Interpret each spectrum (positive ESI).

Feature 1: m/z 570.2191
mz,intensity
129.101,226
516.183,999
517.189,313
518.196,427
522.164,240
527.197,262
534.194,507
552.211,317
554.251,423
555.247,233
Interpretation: Ranked ion formulas (unconfirmed): C30H31F3N3O5+ 0.25. It comes off at 357 s.

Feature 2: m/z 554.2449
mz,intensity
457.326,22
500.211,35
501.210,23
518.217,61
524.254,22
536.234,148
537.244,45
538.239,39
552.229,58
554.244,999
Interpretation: Losses from the precursor: H2O to 536.234, 3 H2O to 500.211. It comes off at 362 s.

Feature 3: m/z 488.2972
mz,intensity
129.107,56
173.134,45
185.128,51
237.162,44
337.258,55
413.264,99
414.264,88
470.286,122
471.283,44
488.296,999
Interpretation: Best ion formula, uncertain: C26H43NNaO6+. It comes off at 372 s.

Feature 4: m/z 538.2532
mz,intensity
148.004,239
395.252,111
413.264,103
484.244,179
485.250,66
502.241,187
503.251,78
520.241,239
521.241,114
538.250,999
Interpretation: Losses from the precursor: H2O to 520.241. It comes off at 392 s.

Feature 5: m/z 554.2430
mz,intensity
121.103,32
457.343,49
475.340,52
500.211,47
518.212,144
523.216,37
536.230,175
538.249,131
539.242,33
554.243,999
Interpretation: Losses from the precursor: H2O to 536.230, 3 H2O to 500.211. It comes off at 394 s.

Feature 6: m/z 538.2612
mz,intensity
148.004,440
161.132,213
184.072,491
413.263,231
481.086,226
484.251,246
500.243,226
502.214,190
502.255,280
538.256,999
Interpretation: By mass alone: 161.132 C12H17+. It comes off at 420 s.

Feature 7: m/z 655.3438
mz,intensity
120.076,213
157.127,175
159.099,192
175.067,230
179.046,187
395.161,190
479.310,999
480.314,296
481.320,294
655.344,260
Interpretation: Best ion formula, uncertain: C35H52NaO10+. This scan alone may not settle the call. It comes off at 423 s.

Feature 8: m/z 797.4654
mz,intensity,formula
129.099,211,
141.017,450,C6H5O4+
163.060,219,C6H11O5+
203.179,364,C15H23+
217.192,201,
405.349,233,C30H45+
423.361,999,C30H47O+
441.371,890,C30H49O2+
443.372,225,C26H51O5+
599.395,249,
Interpretation: Tentatively Soyasaponin III, CC1(C)CC(O)C2(C)CCC3(C)C(=CCC4C5(C)CCC(OC6OC(C(=O)O)C(O)C(O)C6OC6OC(CO)C(O)C(O)C6O)C(C)(CO)C5CCC43C)C2C1 or a related isomer (C42H68O14, [M+H]+). It comes off at 426 s.
Possible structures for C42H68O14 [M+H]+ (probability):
  Soyasaponin III, CC1(C)CC(O)C2(C)CCC3(C)C(=CCC4C5(C)CCC(OC6OC(C(=O)O)C(O)C(O)C6OC6OC(CO)C(O)C(O)C6O)C(C)(CO)C5CCC43C)C2C1: 0.64
  CC1(C)CC2C3=CCC4C5(C)CCC(OC6OC(C(=O)O)C(O)C(O)C6OC6OC(CO)C(O)C(O)C6O)C(C)(CO)C5CCC4(C)C3(C)CCC2(C)CC1O: 0.07
  something else: 0.29

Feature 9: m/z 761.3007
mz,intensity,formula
129.098,45,
184.075,38,
299.138,999,C17H19N2O3+
300.140,219,
301.142,32,
475.170,316,
476.177,85,
583.245,32,
Interpretation: Tentatively Bilirubin glucuronide, C=CC1=C(C)C(=Cc2[nH]c(Cc3[nH]c(C=C4NC(=O)C(C)=C4C=C)c(C)c3CCC(=O)O)c(CCC(=O)OC3OC(C(=O)O)C(O)C(O)C3O)c2C)NC1=O or a related isomer (C39H44N4O12, [M+H]+). Class: Tetrapyrroles and derivatives. It comes off at 432 s.
Possible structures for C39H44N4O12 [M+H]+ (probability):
  Bilirubin glucuronide, C=CC1=C(C)C(=Cc2[nH]c(Cc3[nH]c(C=C4NC(=O)C(C)=C4C=C)c(C)c3CCC(=O)O)c(CCC(=O)OC3OC(C(=O)O)C(O)C(O)C3O)c2C)NC1=O: 0.23
  mono(glucosyluronic acid)bilirubin, C=CC1=C(C)C(=Cc2[nH]c(Cc3[nH]c(C=C4NC(=O)C(C)=C4C=C)c(C)c3CCC(=O)OC3OC(C(=O)O)C(O)C(O)C3O)c(CCC(=O)O)c2C)NC1=O: 0.21
  C=CC1=C(C)C(=Cc2[nH]c(Cc3[nH]c(C=C4NC(=O)C(C)=C4C=C)c(C)c3CCC(=O)O)c(CCC(=O)OC3C(O)C(O)OC(C(=O)O)C3O)c2C)NC1=O: 0.03
  C=CC1=C(C)C(=Cc2[nH]c(Cc3[nH]c(C=C4NC(=O)C(C)=C4C=C)c(C)c3CCC(=O)O)c(CCC(=O)OC3C(O)OC(C(=O)O)C(O)C3O)c2C)NC1=O: 0.03
  something else: 0.50

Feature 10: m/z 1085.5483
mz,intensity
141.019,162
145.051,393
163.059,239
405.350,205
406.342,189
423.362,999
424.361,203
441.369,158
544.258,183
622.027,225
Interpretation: Unknown. It comes off at 434 s.

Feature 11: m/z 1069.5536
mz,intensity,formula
127.039,84,C6H7O3+
145.049,222,C6H9O4+
203.179,79,C15H23+
217.194,114,C16H25+
405.351,195,C30H45+
406.353,89,
423.361,999,C30H47O+
424.364,298,
567.404,107,
599.391,119,C36H55O7+
Interpretation: Likely Soyasaponin bg, CC1=C(O)C(=O)CC(OC2CC(C)(C)CC3C4=CCC5C6(C)CCC(OC7OC(C(=O)O)C(O)C(O)C7OC7OC(CO)C(O)C(O)C7OC7OC(C)C(O)C(O)C7O)C(C)(CO)C6CCC5(C)C4(C)CCC23C)O1 or a close isomer (C54H84O21, [M+H]+). It comes off at 437 s.
Possible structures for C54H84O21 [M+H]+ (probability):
  Soyasaponin bg, CC1=C(O)C(=O)CC(OC2CC(C)(C)CC3C4=CCC5C6(C)CCC(OC7OC(C(=O)O)C(O)C(O)C7OC7OC(CO)C(O)C(O)C7OC7OC(C)C(O)C(O)C7O)C(C)(CO)C6CCC5(C)C4(C)CCC23C)O1: 0.71
  something else: 0.29

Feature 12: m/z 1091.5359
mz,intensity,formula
127.040,85,
145.048,108,C6H9O4+
189.163,98,C14H21+
405.358,83,C23H49O5+
423.357,168,C28H48NaO+
507.136,190,
508.132,85,
981.470,136,
982.480,81,
1091.539,999,C54H84NaO21+ (precursor)
Interpretation: Tentatively Soyasaponin bg, CC1=C(O)C(=O)CC(OC2CC(C)(C)CC3C4=CCC5C6(C)CCC(OC7OC(C(=O)O)C(O)C(O)C7OC7OC(CO)C(O)C(O)C7OC7OC(C)C(O)C(O)C7O)C(C)(CO)C6CCC5(C)C4(C)CCC23C)O1 or a related isomer (C54H84O21, [M+Na]+). It comes off at 437 s.
Possible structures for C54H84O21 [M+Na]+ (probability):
  Soyasaponin bg, CC1=C(O)C(=O)CC(OC2CC(C)(C)CC3C4=CCC5C6(C)CCC(OC7OC(C(=O)O)C(O)C(O)C7OC7OC(CO)C(O)C(O)C7OC7OC(C)C(O)C(O)C7O)C(C)(CO)C6CCC5(C)C4(C)CCC23C)O1: 0.30
  something else: 0.70

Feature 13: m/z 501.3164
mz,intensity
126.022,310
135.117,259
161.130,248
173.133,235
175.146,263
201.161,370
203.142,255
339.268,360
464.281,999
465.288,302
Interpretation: Composition C30H45O6+; not identified further. This scan alone may not settle the call. It comes off at 442 s.

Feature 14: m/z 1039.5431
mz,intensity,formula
127.040,107,C6H7O3+
141.018,88,C6H5O4+
145.049,228,C6H9O4+
203.178,103,C15H23+
217.193,115,C16H25+
366.324,79,
405.349,254,C30H45+
423.361,999,C30H47O+
424.363,352,
567.405,101,
Interpretation: Likely 3-Rha(1-2)Ara(1-2)GluA-22-DDMP Soyasaponenol B (NMR), CC1=C(O)C(=O)CC(OC2CC(C)(C)CC3C4=CCC5C6(C)CCC(OC7OC(C(=O)O)C(O)C(O)C7OC7OCC(O)C(O)C7OC7OC(C)C(O)C(O)C7O)C(C)(CO)C6CCC5(C)C4(C)CCC23C)O1 or a close isomer (C53H82O20, [M+H]+). Class: Organooxygen compounds. It comes off at 444 s.
Possible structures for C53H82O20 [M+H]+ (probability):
  3-Rha(1-2)Ara(1-2)GluA-22-DDMP Soyasaponenol B (NMR), CC1=C(O)C(=O)CC(OC2CC(C)(C)CC3C4=CCC5C6(C)CCC(OC7OC(C(=O)O)C(O)C(O)C7OC7OCC(O)C(O)C7OC7OC(C)C(O)C(O)C7O)C(C)(CO)C6CCC5(C)C4(C)CCC23C)O1: 0.78
  something else: 0.22

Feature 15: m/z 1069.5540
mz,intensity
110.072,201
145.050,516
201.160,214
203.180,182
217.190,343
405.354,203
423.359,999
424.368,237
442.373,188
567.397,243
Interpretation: Likely Soyasaponin bg, CC1=C(O)C(=O)CC(OC2CC(C)(C)CC3C4=CCC5C6(C)CCC(OC7OC(C(=O)O)C(O)C(O)C7OC7OC(CO)C(O)C(O)C7OC7OC(C)C(O)C(O)C7O)C(C)(CO)C6CCC5(C)C4(C)CCC23C)O1 or a close isomer (C54H84O21, [M+H]+). Much of the strong signal is not assigned to this ion. It comes off at 454 s.

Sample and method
Source: Mus musculus
Mass spectrometer: maXis
Preparation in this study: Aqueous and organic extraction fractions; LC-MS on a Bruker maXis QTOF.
Extract: aqueous
Dataset: Mouse dataset
Repository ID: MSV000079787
